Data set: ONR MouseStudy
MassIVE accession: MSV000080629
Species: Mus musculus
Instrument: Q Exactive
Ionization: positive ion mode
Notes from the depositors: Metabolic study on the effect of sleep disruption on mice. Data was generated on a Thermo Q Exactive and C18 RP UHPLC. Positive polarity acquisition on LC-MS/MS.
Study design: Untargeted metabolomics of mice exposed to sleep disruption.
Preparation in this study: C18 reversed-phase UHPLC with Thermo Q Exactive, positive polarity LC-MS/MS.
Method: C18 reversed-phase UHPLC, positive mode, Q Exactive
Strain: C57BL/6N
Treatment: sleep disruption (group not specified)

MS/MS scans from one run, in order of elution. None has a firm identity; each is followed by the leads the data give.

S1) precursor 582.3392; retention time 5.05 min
1) (192.065 m/z, 100) C10H10NO3+
2) (146.060 m/z, 90) C9H8NO+
3) (174.055 m/z, 53) C10H8NO2+
4) (355.263 m/z, 30) C24H35O2+
5) (193.068 m/z, 10)
6) (95.086 m/z, 8) C7H11+
7) (356.267 m/z, 8)
8) (81.070 m/z, 8) C6H9+
9) (147.064 m/z, 6)
10) (121.101 m/z, 6)
11) (175.058 m/z, 6)
12) (107.085 m/z, 5) C8H11+
13) (109.101 m/z, 4) C8H13+
14) (105.070 m/z, 4) C8H9+
15) (147.117 m/z, 4) C11H15+
16) (192.103 m/z, 4)
17) (213.164 m/z, 4)
18) (93.070 m/z, 4)
19) (55.055 m/z, 2)
20) (239.107 m/z, 2)
21) (119.086 m/z, 2)
22) (447.346 m/z, 2)
23) (67.055 m/z, 2)
24) (185.132 m/z, 2)
Annotation: C34H48NO7+; most likely C34H47NO7 as [M+H]+. No structure assigned. Likely class: Steroids and steroid derivatives. This scan alone may not settle the call.
Ranked candidates for C34H47NO7 [M+H]+: CC(CCC(=O)O)C1CCC2C3C(O)CC4CC(OC(=O)CC5C(=O)Nc6ccccc65)CCC4(C)C3CC(O)C12C (in silico): 0.13; other: 0.87

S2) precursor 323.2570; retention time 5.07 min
1) (277.252 m/z, 100) C19H33O+ (loss of CH2O2)
2) (69.070 m/z, 83) C5H9+
3) (135.117 m/z, 80) C10H15+ (loss of C10H20O3)
4) (149.133 m/z, 79) C11H17+ (loss of C9H18O3)
5) (95.086 m/z, 70) C7H11+
6) (81.070 m/z, 57) C6H9+
7) (109.101 m/z, 52) C8H13+
8) (305.247 m/z, 38) C20H33O2+ (loss of H2O)
9) (121.101 m/z, 36)
10) (99.080 m/z, 35) C6H11O+
11) (83.086 m/z, 33) C6H11+
12) (163.148 m/z, 29) C12H19+ (loss of C8H16O3)
13) (181.122 m/z, 27) C11H17O2+ (loss of C9H18O)
14) (278.255 m/z, 26)
15) (97.101 m/z, 25) C7H13+
16) (177.164 m/z, 24) C13H21+ (loss of C7H14O3)
17) (323.258 m/z, 22) C20H35O3+ (precursor)
18) (123.117 m/z, 22) C9H15+
19) (107.085 m/z, 21) C8H11+
20) (57.070 m/z, 21) C4H9+
21) (259.242 m/z, 21) C19H31+ (loss of CH2O2 + H2O)
22) (85.065 m/z, 20) C5H9O+
23) (67.055 m/z, 19) C5H7+
24) (287.236 m/z, 18) C20H31O+ (loss of 2 H2O)
25) (143.143 m/z, 18) C9H19O+ (loss of C11H16O2)
26) (93.070 m/z, 17) C7H9+
27) (125.133 m/z, 16) C9H17+ (loss of C11H18O3)
28) (147.117 m/z, 15) C11H15+ (loss of C9H20O3)
Annotation: C20H35O3+; most likely C20H34O3 as [M+H]+. No structure assigned. Likely class: Prenol lipids.
Ranked candidates for C20H34O3 [M+H]+: Imbricatolic Acid, C=C1CCC2C(C)(C(=O)O)CCCC2(C)C1CCC(C)CCO: 0.13; other: 0.87

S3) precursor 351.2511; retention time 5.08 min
1) (351.251 m/z, 100) C21H35O4+ (precursor)
2) (271.205 m/z, 78) C19H27O+ (loss of C2H8O3)
3) (292.227 m/z, 41)
4) (289.215 m/z, 36) C19H29O2+ (loss of C2H6O2)
5) (293.210 m/z, 33) C18H29O3+ (loss of C3H6O)
6) (191.143 m/z, 31) C13H19O+ (loss of C8H16O3)
7) (147.117 m/z, 30) C11H15+
8) (95.086 m/z, 27) C7H11+
9) (151.112 m/z, 26) C10H15O+
10) (81.070 m/z, 23) C6H9+
11) (71.086 m/z, 21) C5H11+
12) (93.070 m/z, 20) C7H9+
13) (310.237 m/z, 18)
14) (107.085 m/z, 17) C8H11+
15) (99.080 m/z, 17) C6H11O+
16) (121.101 m/z, 16)
17) (109.101 m/z, 15) C8H13+
18) (67.054 m/z, 15) C5H7+
19) (135.117 m/z, 15) C10H15+
20) (334.239 m/z, 13)
21) (119.086 m/z, 13) C9H11+
22) (133.101 m/z, 13)
23) (159.117 m/z, 13) C12H15+ (loss of C9H20O4)
24) (177.128 m/z, 11) C12H17O+ (loss of C9H18O3)
25) (226.144 m/z, 11)
26) (179.143 m/z, 11) C12H19O+ (loss of C9H16O3)
27) (145.101 m/z, 11) C11H13+
28) (91.054 m/z, 11) C7H7+
Annotation: Tentative composition C21H35O4+. This scan alone may not settle the call.
Ranked candidates for C21H34O4 [M+H]+: 10-Gingerol, CCCCCCCCCC(O)CC(=O)CCc1ccc(O)c(OC)c1: 0.14; other: 0.86

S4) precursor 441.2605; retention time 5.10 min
1) (155.010 m/z, 100) C3H8O5P+
2) (98.984 m/z, 45) H4O4P+
3) (173.021 m/z, 14) C3H10O6P+
4) (229.047 m/z, 14) C6H14O7P+
5) (97.101 m/z, 8) C7H13+
6) (69.070 m/z, 8) C5H9+
7) (95.086 m/z, 7) C7H11+
8) (83.086 m/z, 7) C6H11+
9) (57.034 m/z, 6) C3H5O+
10) (57.070 m/z, 5) C4H9+
11) (109.101 m/z, 5) C8H13+
12) (81.070 m/z, 5) C6H9+
13) (121.101 m/z, 4)
14) (71.086 m/z, 4)
15) (107.086 m/z, 4)
16) (111.117 m/z, 3)
17) (133.101 m/z, 3)
18) (156.014 m/z, 3)
19) (85.029 m/z, 3)
20) (123.117 m/z, 3)
21) (119.086 m/z, 3)
22) (173.132 m/z, 3)
23) (135.117 m/z, 3)
24) (187.148 m/z, 3)
25) (159.117 m/z, 3)
26) (147.117 m/z, 3)
27) (201.164 m/z, 3)
28) (55.055 m/z, 3)
Annotation: Tentatively the lipid LPG O-14:1 (C20H41O8P, [M+H]+).

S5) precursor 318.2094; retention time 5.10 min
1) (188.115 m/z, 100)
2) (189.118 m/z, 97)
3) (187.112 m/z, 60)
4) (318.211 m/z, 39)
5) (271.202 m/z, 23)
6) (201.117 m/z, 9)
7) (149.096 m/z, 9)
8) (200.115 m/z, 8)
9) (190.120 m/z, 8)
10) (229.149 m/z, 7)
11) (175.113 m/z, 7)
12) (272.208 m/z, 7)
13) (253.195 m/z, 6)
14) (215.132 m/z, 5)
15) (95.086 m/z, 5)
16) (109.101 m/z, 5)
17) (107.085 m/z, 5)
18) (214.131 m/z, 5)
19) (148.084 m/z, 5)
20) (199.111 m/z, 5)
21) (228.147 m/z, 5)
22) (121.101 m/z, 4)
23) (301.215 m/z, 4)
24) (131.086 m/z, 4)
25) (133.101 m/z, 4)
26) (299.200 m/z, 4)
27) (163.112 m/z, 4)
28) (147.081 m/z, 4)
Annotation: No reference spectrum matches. Formula: undetermined. Low-mass fragments fit 109.101 C8H13+, 95.086 C7H11+.

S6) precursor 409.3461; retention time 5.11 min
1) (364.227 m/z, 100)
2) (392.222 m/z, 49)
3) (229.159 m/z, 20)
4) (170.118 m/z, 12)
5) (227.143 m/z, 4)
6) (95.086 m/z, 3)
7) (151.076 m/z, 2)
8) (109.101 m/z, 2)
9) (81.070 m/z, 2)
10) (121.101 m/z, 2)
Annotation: Tentative composition C29H45O+. This scan alone may not settle the call. Much of the strong signal is not assigned to this ion.

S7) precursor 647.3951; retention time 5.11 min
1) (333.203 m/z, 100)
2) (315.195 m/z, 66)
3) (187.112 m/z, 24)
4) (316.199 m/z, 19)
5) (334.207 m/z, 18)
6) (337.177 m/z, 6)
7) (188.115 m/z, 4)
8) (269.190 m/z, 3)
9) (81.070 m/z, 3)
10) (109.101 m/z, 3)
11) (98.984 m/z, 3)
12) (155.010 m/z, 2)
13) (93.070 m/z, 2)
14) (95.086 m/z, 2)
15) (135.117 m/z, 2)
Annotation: Tentative composition C40H55O7+. Another ion of the same compound would help confirm this.

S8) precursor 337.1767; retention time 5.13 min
1) (337.177 m/z, 100) C20H26NaO3+ (precursor)
2) (81.070 m/z, 6) C6H9+
3) (95.086 m/z, 5) C7H11+
4) (93.070 m/z, 4) C7H9+
5) (121.101 m/z, 3)
6) (107.086 m/z, 3) C8H11+
7) (109.101 m/z, 3) C8H13+
8) (69.070 m/z, 3) C5H9+
9) (133.101 m/z, 3)
10) (135.117 m/z, 3) C10H15+
11) (67.055 m/z, 2) C5H7+
12) (83.086 m/z, 2) C6H11+
13) (123.117 m/z, 2) C9H15+
14) (105.070 m/z, 2) C8H9+
15) (147.117 m/z, 2) C11H15+ (loss of C9H11NaO3)
16) (119.085 m/z, 2) C9H11+
17) (149.096 m/z, 2) C10H13O+ (loss of C10H13NaO2)
18) (319.227 m/z, 2)
19) (149.133 m/z, 2) C11H17+ (loss of C9H9NaO3)
20) (57.070 m/z, 2) C4H9+
21) (91.054 m/z, 2) C7H7+
22) (74.060 m/z, 2)
23) (161.132 m/z, 1) C12H17+ (loss of C8H9NaO3)
24) (99.080 m/z, 1) C6H11O+
25) (97.101 m/z, 1) C7H13+
26) (173.132 m/z, 1) C13H17+ (loss of C7H9NaO3)
27) (301.214 m/z, 1)
28) (79.054 m/z, 1) C6H7+
Annotation: C20H26NaO3+; most likely C20H26O3 as [M+Na]+. No structure assigned. This scan alone may not settle the call.
Ranked candidates for C20H26O3 [M+Na]+: 4-Oxoretinoic acid, CC(C=CC1=C(C)C(=O)CCC1(C)C)=CC=CC(C)=CC(=O)O: 0.28; CC(C)C1=C2C3CC=C(C=O)CC(=O)C3(C)CCC2(C=O)CC1: 0.04; Momilactone A, C=CC1(C)CCC2C(=CC3OC(=O)C4(C)C(=O)CCC2(C)C34)C1: 0.04; DACP analog of retinoic acid, CC(=O)C1=C(C=CC(C)=CC=CC(C)=CC(=O)O)C(C)(C)CC1: 0.03; other: 0.61

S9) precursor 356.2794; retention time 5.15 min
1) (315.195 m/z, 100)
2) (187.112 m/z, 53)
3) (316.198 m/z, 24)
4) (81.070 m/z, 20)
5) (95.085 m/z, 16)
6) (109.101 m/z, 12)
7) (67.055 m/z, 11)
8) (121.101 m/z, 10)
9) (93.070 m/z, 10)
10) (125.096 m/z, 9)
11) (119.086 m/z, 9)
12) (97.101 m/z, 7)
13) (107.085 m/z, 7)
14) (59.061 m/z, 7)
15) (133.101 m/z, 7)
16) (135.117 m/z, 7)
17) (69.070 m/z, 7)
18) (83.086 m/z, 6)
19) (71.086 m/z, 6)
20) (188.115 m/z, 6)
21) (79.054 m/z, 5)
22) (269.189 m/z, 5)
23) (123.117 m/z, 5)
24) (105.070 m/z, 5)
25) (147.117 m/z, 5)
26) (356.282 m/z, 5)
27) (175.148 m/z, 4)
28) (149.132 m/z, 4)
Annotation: Composition C20H38NO4+; not identified further. This scan alone may not settle the call.
